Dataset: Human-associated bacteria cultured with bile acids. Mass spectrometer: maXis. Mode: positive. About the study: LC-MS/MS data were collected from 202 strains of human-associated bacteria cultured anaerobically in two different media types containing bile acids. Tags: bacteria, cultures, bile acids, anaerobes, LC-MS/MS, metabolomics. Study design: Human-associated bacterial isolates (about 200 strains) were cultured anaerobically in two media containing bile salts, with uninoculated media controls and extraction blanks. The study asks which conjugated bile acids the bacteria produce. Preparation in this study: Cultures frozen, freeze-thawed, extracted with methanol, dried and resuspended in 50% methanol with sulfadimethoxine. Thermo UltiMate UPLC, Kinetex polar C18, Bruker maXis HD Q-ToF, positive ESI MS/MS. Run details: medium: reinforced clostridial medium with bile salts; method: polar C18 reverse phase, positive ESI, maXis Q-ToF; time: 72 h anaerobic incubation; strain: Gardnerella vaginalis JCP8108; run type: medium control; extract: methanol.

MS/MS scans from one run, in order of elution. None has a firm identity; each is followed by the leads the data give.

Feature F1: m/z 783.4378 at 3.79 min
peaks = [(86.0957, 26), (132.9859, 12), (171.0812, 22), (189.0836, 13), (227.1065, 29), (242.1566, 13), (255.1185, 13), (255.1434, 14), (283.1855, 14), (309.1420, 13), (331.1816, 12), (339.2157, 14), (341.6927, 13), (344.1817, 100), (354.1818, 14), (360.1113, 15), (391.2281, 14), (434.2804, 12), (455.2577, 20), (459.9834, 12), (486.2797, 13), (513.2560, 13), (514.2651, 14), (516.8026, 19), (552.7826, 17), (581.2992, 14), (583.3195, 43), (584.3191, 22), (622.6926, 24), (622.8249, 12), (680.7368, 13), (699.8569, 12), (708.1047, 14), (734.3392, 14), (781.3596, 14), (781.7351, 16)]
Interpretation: By mass alone: 86.0957 C5H12N+. Possible markers: 86.0957 (leucine or isoleucine immonium).

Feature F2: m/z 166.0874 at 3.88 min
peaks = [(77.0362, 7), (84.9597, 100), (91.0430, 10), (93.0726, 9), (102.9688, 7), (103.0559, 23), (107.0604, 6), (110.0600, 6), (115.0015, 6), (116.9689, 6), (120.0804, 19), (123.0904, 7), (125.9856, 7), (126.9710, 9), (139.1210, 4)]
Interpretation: Best ion formula, uncertain: C9H12NO2+. This scan alone may not settle the call. Much of the strong signal is not assigned to this ion.

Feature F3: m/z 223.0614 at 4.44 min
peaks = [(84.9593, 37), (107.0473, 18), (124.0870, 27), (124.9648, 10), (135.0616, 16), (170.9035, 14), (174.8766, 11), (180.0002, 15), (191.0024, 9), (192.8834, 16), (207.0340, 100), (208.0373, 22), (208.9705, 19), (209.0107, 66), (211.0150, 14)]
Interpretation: Likely iron adduct ion: FeC7H19O4+. This scan alone may not settle the call. (p = 0.73)

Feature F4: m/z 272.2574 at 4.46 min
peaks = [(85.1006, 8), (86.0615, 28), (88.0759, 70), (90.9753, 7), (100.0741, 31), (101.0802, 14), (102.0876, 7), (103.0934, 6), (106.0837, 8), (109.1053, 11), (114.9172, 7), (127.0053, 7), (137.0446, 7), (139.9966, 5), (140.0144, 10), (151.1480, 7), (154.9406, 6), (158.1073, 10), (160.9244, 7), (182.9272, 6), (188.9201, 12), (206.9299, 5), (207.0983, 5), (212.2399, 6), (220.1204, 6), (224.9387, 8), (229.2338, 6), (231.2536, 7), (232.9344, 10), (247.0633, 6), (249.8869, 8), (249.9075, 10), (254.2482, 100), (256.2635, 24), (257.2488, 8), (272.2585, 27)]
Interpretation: Best ion formula, uncertain: C16H34NO2+. (p = 0.87)

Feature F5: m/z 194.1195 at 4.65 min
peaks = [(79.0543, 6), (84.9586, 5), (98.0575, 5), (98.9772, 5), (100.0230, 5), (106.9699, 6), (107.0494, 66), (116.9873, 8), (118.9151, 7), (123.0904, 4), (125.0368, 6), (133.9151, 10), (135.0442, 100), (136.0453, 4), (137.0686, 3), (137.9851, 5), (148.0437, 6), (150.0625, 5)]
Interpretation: By mass alone: 107.0494 C7H7O+, 79.0543 C6H7+.

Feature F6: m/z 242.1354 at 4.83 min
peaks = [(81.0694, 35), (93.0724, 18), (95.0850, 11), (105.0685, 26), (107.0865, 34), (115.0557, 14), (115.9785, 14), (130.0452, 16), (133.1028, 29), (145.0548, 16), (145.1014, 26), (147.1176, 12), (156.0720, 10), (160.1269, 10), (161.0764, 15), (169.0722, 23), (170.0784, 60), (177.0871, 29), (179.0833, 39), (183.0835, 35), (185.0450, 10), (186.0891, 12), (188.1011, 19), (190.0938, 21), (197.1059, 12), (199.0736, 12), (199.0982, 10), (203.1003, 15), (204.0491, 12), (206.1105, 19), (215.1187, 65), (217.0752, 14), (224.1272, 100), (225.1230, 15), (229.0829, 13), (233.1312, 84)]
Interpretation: No confident match or formula.

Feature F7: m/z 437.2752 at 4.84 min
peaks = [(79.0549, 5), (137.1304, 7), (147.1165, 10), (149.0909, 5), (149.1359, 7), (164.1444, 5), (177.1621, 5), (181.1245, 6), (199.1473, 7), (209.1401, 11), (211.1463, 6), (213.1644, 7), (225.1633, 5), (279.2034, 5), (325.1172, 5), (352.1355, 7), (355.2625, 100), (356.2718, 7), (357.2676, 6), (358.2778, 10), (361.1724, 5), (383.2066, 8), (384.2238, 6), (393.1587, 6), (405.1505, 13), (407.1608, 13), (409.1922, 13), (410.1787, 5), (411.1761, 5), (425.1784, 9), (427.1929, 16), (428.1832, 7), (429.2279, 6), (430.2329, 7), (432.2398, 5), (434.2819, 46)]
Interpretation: Best ion formula, uncertain: C25H41O4S+. This scan alone may not settle the call. Much of the strong signal is not assigned to this ion.

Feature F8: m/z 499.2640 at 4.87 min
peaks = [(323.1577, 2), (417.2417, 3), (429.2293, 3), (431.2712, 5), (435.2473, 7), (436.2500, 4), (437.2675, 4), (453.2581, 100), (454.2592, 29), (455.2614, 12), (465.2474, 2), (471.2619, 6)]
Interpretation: Precursor loses CH2O2 to 453.2581. Best ion formula, uncertain: C27H40NaO7+. This scan alone may not settle the call.

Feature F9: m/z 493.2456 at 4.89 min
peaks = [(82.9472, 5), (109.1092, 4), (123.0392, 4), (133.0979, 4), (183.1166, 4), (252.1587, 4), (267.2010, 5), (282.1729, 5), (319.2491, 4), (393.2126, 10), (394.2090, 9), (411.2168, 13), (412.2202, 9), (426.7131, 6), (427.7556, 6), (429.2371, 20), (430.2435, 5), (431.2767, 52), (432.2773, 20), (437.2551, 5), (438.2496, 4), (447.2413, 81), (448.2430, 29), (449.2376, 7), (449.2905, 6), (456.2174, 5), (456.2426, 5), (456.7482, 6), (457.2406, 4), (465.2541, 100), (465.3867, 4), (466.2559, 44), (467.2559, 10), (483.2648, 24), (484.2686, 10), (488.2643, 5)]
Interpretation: Precursor loses CH2O2 to 447.2413. Best ion formula, uncertain: C27H33N4O5+.

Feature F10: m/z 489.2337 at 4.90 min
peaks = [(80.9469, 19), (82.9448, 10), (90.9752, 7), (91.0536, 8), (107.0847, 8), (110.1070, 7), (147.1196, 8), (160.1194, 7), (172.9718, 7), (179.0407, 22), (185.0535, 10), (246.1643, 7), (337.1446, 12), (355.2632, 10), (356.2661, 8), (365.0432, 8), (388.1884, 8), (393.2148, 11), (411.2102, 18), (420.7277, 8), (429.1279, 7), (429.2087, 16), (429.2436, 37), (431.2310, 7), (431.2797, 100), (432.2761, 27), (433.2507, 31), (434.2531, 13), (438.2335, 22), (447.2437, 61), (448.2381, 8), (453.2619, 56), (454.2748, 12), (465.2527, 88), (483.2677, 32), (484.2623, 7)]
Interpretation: By mass alone: 107.0847 C8H11+, 91.0536 C7H7+.

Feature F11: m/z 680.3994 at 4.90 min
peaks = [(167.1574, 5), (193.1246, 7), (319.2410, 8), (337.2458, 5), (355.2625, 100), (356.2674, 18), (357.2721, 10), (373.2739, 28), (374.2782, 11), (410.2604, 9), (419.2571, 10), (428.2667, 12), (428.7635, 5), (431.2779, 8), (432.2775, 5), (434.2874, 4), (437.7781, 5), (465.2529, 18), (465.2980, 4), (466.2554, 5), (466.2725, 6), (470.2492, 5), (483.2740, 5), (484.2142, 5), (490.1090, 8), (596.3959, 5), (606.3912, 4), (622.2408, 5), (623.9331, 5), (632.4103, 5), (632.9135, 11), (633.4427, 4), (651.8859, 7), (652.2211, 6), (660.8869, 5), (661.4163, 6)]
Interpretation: Best ion formula, uncertain: C36H58NO11+. This scan alone may not settle the call. (p = 0.78)

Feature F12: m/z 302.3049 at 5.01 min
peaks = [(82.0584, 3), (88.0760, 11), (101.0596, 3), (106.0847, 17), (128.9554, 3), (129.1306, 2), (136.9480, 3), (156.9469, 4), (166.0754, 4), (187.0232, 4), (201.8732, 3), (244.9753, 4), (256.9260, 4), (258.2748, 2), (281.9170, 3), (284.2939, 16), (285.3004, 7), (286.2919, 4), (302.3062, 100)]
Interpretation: Precursor loses H2O to 284.2939. Ion formula C18H40NO2+; adduct and structure open.

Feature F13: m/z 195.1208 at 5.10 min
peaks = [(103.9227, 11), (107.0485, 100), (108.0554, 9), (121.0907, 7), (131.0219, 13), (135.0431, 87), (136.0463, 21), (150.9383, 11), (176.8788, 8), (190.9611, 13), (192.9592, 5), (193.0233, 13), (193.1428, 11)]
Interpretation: Ion formula C11H16NO2+; adduct and structure open. The selected precursor is its M+1 isotope peak. (p = 0.98)

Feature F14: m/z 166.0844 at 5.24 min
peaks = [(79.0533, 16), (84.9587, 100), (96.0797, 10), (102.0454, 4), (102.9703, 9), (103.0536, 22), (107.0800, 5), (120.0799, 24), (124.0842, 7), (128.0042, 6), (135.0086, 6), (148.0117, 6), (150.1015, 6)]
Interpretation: Precursor loses CH2O2 to 120.0799. By mass alone: 120.0799 C8H10N+, 103.0536 C8H7+, 79.0533 C6H7+. Possible markers: 120.0799 (phenylalanine immonium).

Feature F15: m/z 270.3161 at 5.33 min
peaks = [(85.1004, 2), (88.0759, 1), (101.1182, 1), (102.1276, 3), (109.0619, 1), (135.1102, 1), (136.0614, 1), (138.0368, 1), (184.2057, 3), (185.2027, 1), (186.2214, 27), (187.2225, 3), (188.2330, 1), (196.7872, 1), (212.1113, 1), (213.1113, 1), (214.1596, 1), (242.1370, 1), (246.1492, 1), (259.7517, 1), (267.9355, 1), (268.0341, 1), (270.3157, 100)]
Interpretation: Ion formula C18H40N+; adduct and structure open. Class: Organonitrogen compounds. This scan alone may not settle the call. (p = 0.97)
